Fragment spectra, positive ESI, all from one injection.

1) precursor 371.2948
+++, > 33 %: 371.2948 [C25H39O2+ precursor]. ++, 8–33 %: 135.1167 [C10H15+],95.0855 [C7H11+],109.1014 [C8H13+],215.1800 [C16H23+],147.1169 [C11H15+],107.0855 [C8H11+],81.0701 [C6H9+],161.1329 [C12H17+],149.1327 [C11H17+].
Interpretation: [M+H-2H2O]+ of C25H42O4; probably Methyl Deoxycholate, COC(=O)CCC(C)C1CCC2C3CCC4CC(O)CCC4(C)C3CC(O)C12C or a near isomer. Likely class: Steroids and steroid derivatives. Estimated probability 0.84. RT 6.7 min.
Ranked candidates: Methyl Deoxycholate, COC(=O)CCC(C)C1CCC2C3CCC4CC(O)CCC4(C)C3CC(O)C12C as [M+H-2H2O]+ 0.26 | COC(=O)CCC(C)C1CCC2C3C(O)CC4CC(O)CCC4(C)C3CCC12C as [M+H-2H2O]+ 0.06 | COC(=O)CCC(C)C1CCC2C3CCC4C=CCCC4(C)C3CC(O)C12C as [M+H-H2O]+ 0.05 | COC(=O)CCC(C)C1CCC2C3CCC4CC(O)CCC4(C)C3C(O)CC12C as [M+H-2H2O]+ 0.05 | CC(CCC(=O)O)C1(C)CCC2C3C(O)CC4CC(O)CCC4(C)C3CCC21C as [M+H-2H2O]+ 0.03 | other 0.55

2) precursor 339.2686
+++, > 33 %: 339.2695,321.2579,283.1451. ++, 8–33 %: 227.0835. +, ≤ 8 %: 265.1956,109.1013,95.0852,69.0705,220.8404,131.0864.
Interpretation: Ion formula probably C24H35O+. RT 6.7 min.

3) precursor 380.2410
+++, > 33 %: 380.2411 [C19H35NNaO5+ precursor]. ++, 8–33 %: 268.1157 [C11H19NNaO5+]. +, ≤ 8 %: 240.1213 [C10H19NNaO4+],109.9055,137.0566 [C6H10NaO2+],90.0272,69.8989.
Interpretation: Ion formula probably C19H35NNaO5+. Estimated probability 0.83. RT 6.8 min.

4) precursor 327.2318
+++, > 33 %: 327.2325 [C22H31O2+ precursor],87.0443 [C4H7O2+]. ++, 8–33 %: 95.0160,225.1645 [C17H21+],265.1955 [C20H25+ (C2H6O2 lost)],143.0858 [C11H11+],97.0649 [C6H9O+],310.3106. +, ≤ 8 %: 141.0919 [C8H13O2+],223.1501.
Interpretation: Ion formula probably C22H31O2+. Estimated probability 0.76. RT 7.0 min.

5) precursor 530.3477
+++, > 33 %: 133.1014 [C10H13+]. ++, 8–33 %: 149.0968 [C10H13O+],153.0910 [C9H13O2+],85.0649 [C5H9O+],171.1021 [C9H15O3+],189.1123 [C9H17O4+],187.1062. +, ≤ 8 %: 306.2659,505.5160,80.9483.
Interpretation: Likely formula C31H44O6 ([M+NH4]+, ion C31H48NO6+). Estimated probability 0.85. RT 7.4 min.

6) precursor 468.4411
+++, > 33 %: 468.4421 [C29H58NO3+ precursor],368.3527 [C23H46NO2+],311.2936 [C20H39O2+]. ++, 8–33 %: 102.0913 [C5H12NO+],62.0605 [C2H8NO+],369.3583. +, ≤ 8 %: 243.9526,104.9833,85.0649 [C5H9O+],132.8590.
Interpretation: [M+H]+ of C29H57NO3; probably CCCCCCCCCCCCCCCCCC(=O)OCCN1C(C)(C)CC(O)CC1(C)C or a near isomer. Estimated probability 0.70. RT 7.7 min.
Ranked candidates for C29H57NO3 [M+H]+: CCCCCCCCCCCCCCCCCC(=O)OCCN1C(C)(C)CC(O)CC1(C)C 0.70 | other 0.30

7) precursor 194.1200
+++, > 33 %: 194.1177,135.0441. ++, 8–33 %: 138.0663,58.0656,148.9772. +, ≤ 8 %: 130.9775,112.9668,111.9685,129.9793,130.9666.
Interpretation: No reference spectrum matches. No confident formula. RT 7.8 min.

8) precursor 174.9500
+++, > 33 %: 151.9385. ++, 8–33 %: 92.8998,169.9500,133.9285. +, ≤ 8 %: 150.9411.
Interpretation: Likely inorganic or metal-containing ion. Estimated probability 0.80. RT 8.0 min.

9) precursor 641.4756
+++, > 33 %: 280.1548 [C15H22NO4+],234.1488 [C14H20NO2+]. ++, 8–33 %: 207.1384 [C13H19O2+],262.1436 [C15H20NO3+]. +, ≤ 8 %: 475.2260,225.8023,203.0381,172.8530,63.9699.
Interpretation: Ion formula probably C35H65N2O8+. Estimated probability 0.68. RT 8.9 min.

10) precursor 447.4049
+++, > 33 %: 89.0599. ++, 8–33 %: 57.0703 [C4H9+],71.0857 [C5H11+],133.0860,85.1015 [C6H13+],107.0703 [C4H11O3+]. +, ≤ 8 %: 332.9076,161.1917,359.6896,131.1116.
Interpretation: Tentatively 2-[2-[2-(2-octadecoxyethoxy)ethoxy]ethoxy]ethanol, CCCCCCCCCCCCCCCCCCOCCOCCOCCOCCO or a related isomer (C26H54O5, [M+H]+). Estimated probability 0.51. RT 9.2 min.
Ranked candidates for C26H54O5 [M+H]+: 2-[2-[2-(2-octadecoxyethoxy)ethoxy]ethoxy]ethanol, CCCCCCCCCCCCCCCCCCOCCOCCOCCOCCO 0.51 | other 0.49

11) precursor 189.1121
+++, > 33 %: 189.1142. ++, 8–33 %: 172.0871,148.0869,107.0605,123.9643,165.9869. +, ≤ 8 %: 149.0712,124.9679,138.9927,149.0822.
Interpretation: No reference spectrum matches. No confident formula. RT 11.8 min.

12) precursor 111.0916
+++, > 33 %: 111.0917 [C6H11N2+ precursor]. ++, 8–33 %: 70.0654 [C4H8N+ (C2H3N lost)]. +, ≤ 8 %: 87.0041,69.0450 [C3H5N2+ (C3H6 lost)],97.0095,88.0043,83.0604 [C4H7N2+ (C2H4 lost)],98.0073.
Interpretation: The ion is C6H11N2+. A better scan would help confirm this. Estimated probability 0.98. RT 11.8 min.

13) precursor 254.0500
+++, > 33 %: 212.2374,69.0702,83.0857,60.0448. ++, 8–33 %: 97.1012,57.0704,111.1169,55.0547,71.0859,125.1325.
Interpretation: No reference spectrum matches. No confident formula. RT 11.8 min.

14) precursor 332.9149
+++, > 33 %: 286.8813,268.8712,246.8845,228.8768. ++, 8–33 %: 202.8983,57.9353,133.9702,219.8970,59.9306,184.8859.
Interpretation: Likely inorganic or metal-containing ion. Estimated probability 0.80. RT 11.9 min.

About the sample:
Acquired on: Q Exactive
Method: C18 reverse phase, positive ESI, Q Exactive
Run type: standard
Title: ONR Primary Bile acids
Tags: GNPS, Metabolomics, Bile acids
